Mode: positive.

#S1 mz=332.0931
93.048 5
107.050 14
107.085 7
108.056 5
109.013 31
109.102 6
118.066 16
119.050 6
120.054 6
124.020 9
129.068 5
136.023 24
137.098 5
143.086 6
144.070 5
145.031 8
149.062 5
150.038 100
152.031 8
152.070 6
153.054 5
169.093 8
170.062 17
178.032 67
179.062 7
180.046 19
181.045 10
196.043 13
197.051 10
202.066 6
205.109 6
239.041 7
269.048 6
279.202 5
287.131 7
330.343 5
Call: By mass alone: 109.102 C8H13+, 107.085 C8H11+. Formula: undetermined. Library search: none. RT = 4.3 min

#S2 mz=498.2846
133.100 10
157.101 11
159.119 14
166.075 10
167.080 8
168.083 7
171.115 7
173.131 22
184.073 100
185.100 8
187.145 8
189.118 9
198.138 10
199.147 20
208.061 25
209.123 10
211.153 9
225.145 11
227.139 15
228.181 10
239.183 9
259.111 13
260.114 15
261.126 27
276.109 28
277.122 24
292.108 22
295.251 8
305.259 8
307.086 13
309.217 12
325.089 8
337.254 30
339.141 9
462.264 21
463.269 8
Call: Losses from the precursor: 2 H2O to 462.264. By mass alone: 157.101 C12H13+, 133.100 C10H13+. Formula: undetermined. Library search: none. RT = 4.3 min

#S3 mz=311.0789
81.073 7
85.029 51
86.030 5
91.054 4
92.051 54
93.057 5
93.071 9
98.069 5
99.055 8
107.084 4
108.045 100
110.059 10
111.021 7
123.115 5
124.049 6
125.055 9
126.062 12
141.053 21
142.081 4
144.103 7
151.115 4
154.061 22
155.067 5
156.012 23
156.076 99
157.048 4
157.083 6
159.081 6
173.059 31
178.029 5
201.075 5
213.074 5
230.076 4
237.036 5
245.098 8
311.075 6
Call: Likely Sulfadimethoxine, COc1cc(NS(=O)(=O)c2ccc(N)cc2)nc(OC)n1 (C12H14N4O4S, [M+H]+). Class: Benzene and substituted derivatives. This scan alone may not settle the call. Confidence 0.73. RT = 4.3 min.
Fragment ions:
  85.029 C4H5O2+
  91.054 C7H7+
  99.055 C4H7N2O+
  108.045 C6H6NO+
  110.059 C6H8NO+
  123.115 C9H15+ (loss of C3N4O4S)
  124.049 C5H6N3O+ (loss of C7H9NO3S)
  125.055 C2H9N2O4+ (loss of C10H6N2S)
  154.061 C6H8N3O2+ (loss of C6H7NO2S)
  156.012 C6H6NO2S+ (loss of C6H9N3O2)
  156.076 C6H10N3O2+ (loss of C6H5NO2S)
  201.075 C10H9N4O+ (loss of C2H6O3S)
Possible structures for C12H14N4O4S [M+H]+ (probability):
  Sulfadimethoxine, COc1cc(NS(=O)(=O)c2ccc(N)cc2)nc(OC)n1 0.73
  sulphamoprine, COc1cc(OC)nc(NS(=O)(=O)c2ccc(N)cc2)n1 0.13
  something else 0.14

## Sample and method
The study covers: Homo sapiens, Bacteria
MS platform: Orbitrap Fusion
Preparation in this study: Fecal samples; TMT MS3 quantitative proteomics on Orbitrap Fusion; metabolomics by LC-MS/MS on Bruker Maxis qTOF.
Title: UC Severity Multiomics MSV000082094
